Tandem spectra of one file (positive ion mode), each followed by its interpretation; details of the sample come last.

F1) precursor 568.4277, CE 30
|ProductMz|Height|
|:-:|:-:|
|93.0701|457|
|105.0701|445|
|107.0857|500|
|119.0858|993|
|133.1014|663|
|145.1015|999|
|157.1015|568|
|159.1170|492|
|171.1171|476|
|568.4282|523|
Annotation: Formula candidates: C38H54N3O+ (100% of fragment height). By mass alone: 171.1171 C13H15+, 159.1170 C12H15+, 157.1015 C12H13+, 145.1015 C11H13+, 133.1014 C10H13+, 119.0858 C9H11+, 107.0857 C8H11+, 105.0701 C8H9+, 93.0701 C7H9+. RT = 207 s

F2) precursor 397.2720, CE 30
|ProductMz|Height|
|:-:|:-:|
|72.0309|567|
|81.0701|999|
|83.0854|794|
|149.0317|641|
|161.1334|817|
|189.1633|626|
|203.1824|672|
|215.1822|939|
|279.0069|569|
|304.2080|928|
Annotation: The ion is C21H42KO4+. This ion alone may not settle the call. RT = 196 s

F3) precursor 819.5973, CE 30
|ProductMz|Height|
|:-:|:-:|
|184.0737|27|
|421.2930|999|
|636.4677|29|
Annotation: Best ion formula, uncertain: C46H84NaO10+. RT = 190 s.
Assigned peaks: m/z 421.2930 C23H42NaO5+

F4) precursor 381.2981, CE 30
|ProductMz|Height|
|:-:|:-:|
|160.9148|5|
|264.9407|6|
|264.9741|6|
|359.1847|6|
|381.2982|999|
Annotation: The ion is C21H42NaO4+. This ion alone may not settle the call. RT = 197 s

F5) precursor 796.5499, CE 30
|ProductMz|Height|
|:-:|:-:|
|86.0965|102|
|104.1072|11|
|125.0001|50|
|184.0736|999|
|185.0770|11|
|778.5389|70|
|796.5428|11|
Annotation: Likely formula C44H78NO9P ([M+H]+, ion C44H79NO9P+). Likely class: Glycerophospholipids. Estimated probability 0.79. RT = 193 s.
Assigned peaks: m/z 796.5428 precursor | m/z 778.5389 C44H77NO8P+ (loss of H2O) | m/z 184.0736 C5H15NO4P+ | m/z 125.0001 C2H6O4P+ | m/z 86.0965 C5H12N+

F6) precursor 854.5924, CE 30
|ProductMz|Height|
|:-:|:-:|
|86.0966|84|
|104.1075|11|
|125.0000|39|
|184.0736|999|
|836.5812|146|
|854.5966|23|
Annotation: Precursor loses H2O to 836.5812. By mass alone: 86.0966 C5H12N+. RT = 203 s

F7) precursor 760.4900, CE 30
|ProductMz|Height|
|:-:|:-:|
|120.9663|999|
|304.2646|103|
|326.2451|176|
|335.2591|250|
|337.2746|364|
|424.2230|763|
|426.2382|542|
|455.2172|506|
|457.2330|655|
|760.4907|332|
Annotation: The ion is C41H72NNaO8P+. Likely class: Glycerophospholipids. Estimated probability 0.96. RT = 212 s.
Assigned peaks: m/z 760.4907 precursor | m/z 457.2330 C21H39NaO7P+ | m/z 455.2172 C21H37NaO7P+ | m/z 426.2382 C20H38NNaO5P+ | m/z 424.2230 C20H36NNaO5P+ | m/z 337.2746 C21H37O3+ | m/z 335.2591 C21H35O3+ | m/z 304.2646 C20H34NO+

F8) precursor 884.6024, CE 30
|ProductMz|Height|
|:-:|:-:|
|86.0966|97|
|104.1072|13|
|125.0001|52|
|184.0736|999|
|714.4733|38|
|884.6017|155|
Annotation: [M+H]+ of C48H86NO11P; a weak lead is CCCCCC=CCC=CCCCCCCCCCC(=O)OC(COC(=O)CCCCCCC1C(O)CC(=O)C1C=CC(O)CCCCC)COP(=O)([O-])OCC[N+](C)(C)C or something close to it. Likely class: Glycerophospholipids. Estimated probability 0.51. RT = 214 s.
Assigned peaks: m/z 884.6017 precursor | m/z 184.0736 C5H15NO4P+ | m/z 125.0001 C2H6O4P+ | m/z 86.0966 C5H12N+

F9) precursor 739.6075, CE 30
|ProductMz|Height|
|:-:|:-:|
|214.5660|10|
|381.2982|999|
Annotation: A weak lead: MG 18:0, C21H42O4, [2M+Na]+. This ion alone may not settle the call. Estimated probability 0.70. RT = 196 s.
Assigned peaks: m/z 381.2982 C21H42NaO4+

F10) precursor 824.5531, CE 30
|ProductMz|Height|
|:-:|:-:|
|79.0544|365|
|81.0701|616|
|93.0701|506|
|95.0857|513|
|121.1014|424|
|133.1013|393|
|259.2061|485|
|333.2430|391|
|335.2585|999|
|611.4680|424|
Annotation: By mass alone: 133.1013 C10H13+, 95.0857 C7H11+, 93.0701 C7H9+, 81.0701 C6H9+, 79.0544 C6H7+. RT = 196 s

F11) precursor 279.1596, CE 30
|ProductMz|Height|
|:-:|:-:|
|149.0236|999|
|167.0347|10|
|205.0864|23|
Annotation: [M+H]+ of C16H22O4; a weak lead is Dibutyl phthalate, CCCCOC(=O)c1ccccc1C(=O)OCCCC or something close to it. Likely class: Benzene and substituted derivatives. Estimated probability 0.52. RT = 195 s.
Assigned peaks: m/z 149.0236 C8H5O3+
Candidates for C16H22O4 [M+H]+, with the chance of each: 47% Dibutyl phthalate, CCCCOC(=O)c1ccccc1C(=O)OCCCC | 10% Diisobutyl phthalate, CC(C)COC(=O)c1ccccc1C(=O)OCC(C)C | 7% Octyl hydrogen phthalate, CCCCCCCCOC(=O)c1ccccc1C(=O)O | 36% other

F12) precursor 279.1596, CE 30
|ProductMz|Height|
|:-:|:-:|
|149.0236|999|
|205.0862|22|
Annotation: [M+H]+ of C16H22O4; a weak lead is Dibutyl phthalate, CCCCOC(=O)c1ccccc1C(=O)OCCCC or something close to it. Likely class: Benzene and substituted derivatives. Estimated probability 0.63. RT = 198 s.
Assigned peaks: m/z 149.0236 C8H5O3+
Candidates for C16H22O4 [M+H]+, with the chance of each: 48% Dibutyl phthalate, CCCCOC(=O)c1ccccc1C(=O)OCCCC | 7% Diisobutyl phthalate, CC(C)COC(=O)c1ccccc1C(=O)OCC(C)C | 6% Octyl hydrogen phthalate, CCCCCCCCOC(=O)c1ccccc1C(=O)O | 39% other

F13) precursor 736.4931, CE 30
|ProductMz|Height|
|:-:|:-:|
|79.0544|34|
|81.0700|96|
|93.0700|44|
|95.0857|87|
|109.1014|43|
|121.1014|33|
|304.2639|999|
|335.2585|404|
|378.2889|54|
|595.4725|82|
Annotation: [M+H]+ of C41H70NO8P; probably LNAPE 36:6|LNAPE 18:3/N-18:3, CCC=CCC=CCC=CCCCCCCCC(=O)NCCOP(=O)(O)OCC(O)COC(=O)CCCCCCCC=CCC=CCC=CCC or a near isomer. Likely class: Glycerophospholipids. Estimated probability 0.79. RT = 197 s.
Assigned peaks: m/z 595.4725 C39H63O4+ | m/z 335.2585 C21H35O3+ | m/z 304.2639 C20H34NO+ | m/z 109.1014 C8H13+ | m/z 95.0857 C7H11+ | m/z 93.0700 C7H9+ | m/z 81.0700 C6H9+
Candidates for C41H70NO8P [M+H]+, with the chance of each: 79% LNAPE 36:6|LNAPE 18:3/N-18:3, CCC=CCC=CCC=CCCCCCCCC(=O)NCCOP(=O)(O)OCC(O)COC(=O)CCCCCCCC=CCC=CCC=CCC | 21% other

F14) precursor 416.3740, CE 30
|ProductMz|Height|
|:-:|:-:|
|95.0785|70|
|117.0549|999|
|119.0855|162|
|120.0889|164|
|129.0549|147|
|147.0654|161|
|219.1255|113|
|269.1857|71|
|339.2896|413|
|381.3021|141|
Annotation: Best ion formula, uncertain: C24H50NO4+. RT = 208 s.
Assigned peaks: m/z 339.2896 C21H39O3+ (loss of C3H11NO) | m/z 147.0654 C6H11O4+ | m/z 129.0549 C6H9O3+ | m/z 119.0855 C9H11+ | m/z 117.0549 C5H9O3+

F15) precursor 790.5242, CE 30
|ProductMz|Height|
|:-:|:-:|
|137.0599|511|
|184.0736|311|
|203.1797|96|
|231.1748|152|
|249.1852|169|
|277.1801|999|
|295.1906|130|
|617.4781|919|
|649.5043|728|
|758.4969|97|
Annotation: Best ion formula, uncertain: C41H77NO11P+. Likely class: Glycerophospholipids. Estimated probability 0.74. RT = 215 s.
Assigned peaks: m/z 758.4969 C40H73NO10P+ (loss of CH4O) | m/z 649.5043 C39H69O7+ | m/z 617.4781 C38H65O6+ | m/z 295.1906 C17H27O4+ | m/z 277.1801 C17H25O3+ | m/z 249.1852 C16H25O2+ | m/z 231.1748 C16H23O+ | m/z 203.1797 C15H23+ | m/z 184.0736 C5H15NO4P+ | m/z 137.0599 C8H9O2+

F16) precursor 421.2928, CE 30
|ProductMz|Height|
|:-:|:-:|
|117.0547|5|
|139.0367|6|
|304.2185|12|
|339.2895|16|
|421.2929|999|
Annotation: Best ion formula, uncertain: C23H42NaO5+. RT = 190 s.
Assigned peaks: m/z 421.2929 precursor | m/z 339.2895 C21H39O3+ (loss of C2H3NaO2) | m/z 139.0367 C5H8NaO3+ | m/z 117.0547 C5H9O3+

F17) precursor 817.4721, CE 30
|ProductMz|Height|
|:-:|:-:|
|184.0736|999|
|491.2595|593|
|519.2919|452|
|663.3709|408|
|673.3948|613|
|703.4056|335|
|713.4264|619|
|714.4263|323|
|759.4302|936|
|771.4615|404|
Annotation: Not annotated. RT = 200 s

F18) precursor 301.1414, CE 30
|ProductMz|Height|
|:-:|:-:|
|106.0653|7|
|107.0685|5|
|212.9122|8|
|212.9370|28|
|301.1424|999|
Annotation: The ion is C16H22NaO4+. This ion alone may not settle the call. RT = 201 s

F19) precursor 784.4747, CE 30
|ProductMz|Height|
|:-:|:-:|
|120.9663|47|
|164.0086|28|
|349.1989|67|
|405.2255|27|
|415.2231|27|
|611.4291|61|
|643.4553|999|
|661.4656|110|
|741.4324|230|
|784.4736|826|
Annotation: Likely formula C39H72NO11P ([M+Na]+, ion C39H72NNaO11P+). Likely class: Glycerophospholipids. Estimated probability 0.97. RT = 194 s.
Assigned peaks: m/z 784.4736 precursor | m/z 741.4324 C37H67NaO11P+ (loss of C2H5N) | m/z 643.4553 C37H64NaO7+ | m/z 349.1989 C18H30NaO5+
Candidates for C39H72NO11P [M+Na]+, with the chance of each: 15% CCCCCCCCCCCCCCCC(=O)OC(COC(=O)CC=CCC1C(O)CC(O)C1C=CC(O)CCCCC)COP(=O)(O)OCCN | 9% CCCCCCCCCCCCCCCC(=O)OCC(COP(=O)(O)OCCN)OC(=O)CC=CCC1C(O)CC(O)C1C=CC(O)CCCCC | 76% other

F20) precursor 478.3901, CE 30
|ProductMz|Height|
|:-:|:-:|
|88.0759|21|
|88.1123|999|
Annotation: Best ion formula, uncertain: C29H52NO4+. Estimated probability 0.85. RT = 208 s.
Assigned peaks: m/z 88.1123 C5H14N+

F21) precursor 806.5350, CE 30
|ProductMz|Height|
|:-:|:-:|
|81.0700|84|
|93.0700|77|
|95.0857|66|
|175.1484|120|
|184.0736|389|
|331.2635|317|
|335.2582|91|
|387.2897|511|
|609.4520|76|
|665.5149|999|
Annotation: Best ion formula, uncertain: C45H77NO9P+. Likely class: Glycerophospholipids. Estimated probability 0.86. RT = 197 s.
Assigned peaks: m/z 665.5149 C43H69O5+ | m/z 609.4520 C39H61O5+ | m/z 387.2897 C25H39O3+ | m/z 335.2582 C21H35O3+ | m/z 331.2635 C22H35O2+ | m/z 184.0736 C5H15NO4P+ | m/z 175.1484 C13H19+ | m/z 95.0857 C7H11+ | m/z 93.0700 C7H9+ | m/z 81.0700 C6H9+

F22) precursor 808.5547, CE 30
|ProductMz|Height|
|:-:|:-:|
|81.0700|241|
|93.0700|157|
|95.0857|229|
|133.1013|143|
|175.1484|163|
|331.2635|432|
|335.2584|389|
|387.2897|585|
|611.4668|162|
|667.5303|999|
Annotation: By mass alone: 133.1013 C10H13+, 95.0857 C7H11+, 93.0700 C7H9+, 81.0700 C6H9+. RT = 209 s

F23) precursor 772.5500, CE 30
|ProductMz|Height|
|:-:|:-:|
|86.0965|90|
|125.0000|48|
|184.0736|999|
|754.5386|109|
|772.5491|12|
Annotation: Likely the lipid PC 34:3;O (C42H78NO9P, [M+H]+). Estimated probability 0.86. RT = 205 s.
Assigned peaks: m/z 772.5491 precursor | m/z 754.5386 C42H77NO8P+ (loss of H2O) | m/z 184.0736 C5H15NO4P+ | m/z 125.0000 C2H6O4P+ | m/z 86.0965 C5H12N+

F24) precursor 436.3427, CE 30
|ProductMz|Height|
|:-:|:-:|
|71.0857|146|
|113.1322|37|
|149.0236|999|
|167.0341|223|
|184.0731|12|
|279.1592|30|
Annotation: Likely formula C26H42O4 ([M+NH4]+, ion C26H46NO4+). Likely class: Benzene and substituted derivatives. Estimated probability 0.93. RT = 207 s.
Assigned peaks: m/z 167.0341 C8H7O4+ | m/z 149.0236 C8H5O3+ | m/z 71.0857 C5H11+
Candidates for C26H42O4 [M+NH4]+, with the chance of each: 11% Dinonyl phthalate, CCCCCCCCCOC(=O)c1ccccc1C(=O)OCCCCCCCCC | 5% Octyl decyl phthalate, CCCCCCCCCCOC(=O)c1ccccc1C(=O)OCCCCCCCC | 4% 1-O-heptyl 2-O-undecyl benzene-1,2-dicarboxylate, CCCCCCCCCCCOC(=O)c1ccccc1C(=O)OCCCCCCC | 3% bis(2-ethylheptyl) benzene-1,2-dicarboxylate, CCCCCC(CC)COC(=O)c1ccccc1C(=O)OCC(CC)CCCCC | 77% other

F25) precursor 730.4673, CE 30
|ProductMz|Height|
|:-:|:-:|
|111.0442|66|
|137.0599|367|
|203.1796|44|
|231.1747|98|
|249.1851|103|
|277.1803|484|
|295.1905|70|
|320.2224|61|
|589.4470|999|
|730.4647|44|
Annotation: Best ion formula, uncertain: C38H69NO10P+. Likely class: Glycerophospholipids. Estimated probability 0.84. RT = 201 s.
Assigned peaks: m/z 730.4647 precursor | m/z 589.4470 C36H61O6+ | m/z 320.2224 C19H30NO3+ | m/z 295.1905 C17H27O4+ | m/z 277.1803 C17H25O3+ | m/z 249.1851 C16H25O2+ | m/z 231.1747 C16H23O+ | m/z 203.1796 C15H23+ | m/z 137.0599 C8H9O2+ | m/z 111.0442 C6H7O2+

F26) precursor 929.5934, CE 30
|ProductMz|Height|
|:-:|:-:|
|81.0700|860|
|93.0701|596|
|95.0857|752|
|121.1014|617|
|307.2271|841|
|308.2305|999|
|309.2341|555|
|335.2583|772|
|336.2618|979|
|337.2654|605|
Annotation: By mass alone: 95.0857 C7H11+, 93.0701 C7H9+, 81.0700 C6H9+. RT = 214 s

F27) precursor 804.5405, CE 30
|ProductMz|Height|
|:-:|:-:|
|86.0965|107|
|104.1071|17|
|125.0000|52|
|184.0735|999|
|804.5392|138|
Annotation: [M+H]+ of C42H78NO11P; a weak lead is CCCCCCCCCCCCCC(=O)OCC(COP(=O)([O-])OCC[N+](C)(C)C)OC(=O)CCCC=CCC1C(O)CC(O)C1C=CC(O)CCCCC or something close to it. Likely class: Glycerophospholipids. This ion alone may not settle the call. Estimated probability 0.51. RT = 190 s.
Assigned peaks: m/z 804.5392 precursor | m/z 184.0735 C5H15NO4P+ | m/z 125.0000 C2H6O4P+ | m/z 86.0965 C5H12N+

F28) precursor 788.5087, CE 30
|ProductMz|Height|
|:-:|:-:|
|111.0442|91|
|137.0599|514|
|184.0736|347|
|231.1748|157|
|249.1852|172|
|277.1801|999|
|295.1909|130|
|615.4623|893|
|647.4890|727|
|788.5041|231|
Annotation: Best ion formula, uncertain: C41H75NO11P+. Estimated probability 0.71. RT = 197 s.
Assigned peaks: m/z 788.5041 precursor | m/z 647.4890 C39H67O7+ | m/z 615.4623 C38H63O6+ | m/z 295.1909 C17H27O4+ | m/z 277.1801 C17H25O3+ | m/z 249.1852 C16H25O2+ | m/z 231.1748 C16H23O+ | m/z 184.0736 C5H15NO4P+ | m/z 137.0599 C8H9O2+ | m/z 111.0442 C6H7O2+

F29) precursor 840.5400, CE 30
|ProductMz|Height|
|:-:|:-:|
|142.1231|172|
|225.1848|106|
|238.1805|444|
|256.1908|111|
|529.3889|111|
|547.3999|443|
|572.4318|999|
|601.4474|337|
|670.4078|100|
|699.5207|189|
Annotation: Precursor loses C2H8NO4P to 699.5207. By mass alone: 142.1231 C8H16NO+. RT = 204 s

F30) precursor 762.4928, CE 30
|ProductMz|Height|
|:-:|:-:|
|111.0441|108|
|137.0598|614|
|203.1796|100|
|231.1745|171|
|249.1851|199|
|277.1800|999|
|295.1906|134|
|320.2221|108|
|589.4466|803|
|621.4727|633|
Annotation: [M+H]+ of C39H72NO11P; a weak lead is CCCCCCCCCCCCCC(=O)OCC(COP(=O)(O)OCCN)OC(=O)CCCC=CCC1C(O)CC(O)C1C=CC(O)CCCCC or something close to it. Likely class: Glycerophospholipids. This ion alone may not settle the call. Estimated probability 0.51. RT = 194 s.
Assigned peaks: m/z 621.4727 C37H65O7+ | m/z 589.4466 C36H61O6+ | m/z 320.2221 C19H30NO3+ | m/z 295.1906 C17H27O4+ | m/z 277.1800 C17H25O3+ | m/z 249.1851 C16H25O2+ | m/z 231.1745 C16H23O+ | m/z 203.1796 C15H23+ | m/z 137.0598 C8H9O2+ | m/z 111.0441 C6H7O2+

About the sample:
Organism or sample type: Arabidopsis thaliana
Mass spectrometer: Thermo Q Exactive HF hybrid Orbitrap
Sample: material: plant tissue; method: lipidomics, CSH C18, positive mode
Title: Arabidopsis Nit1 knockout metabolomics
Repository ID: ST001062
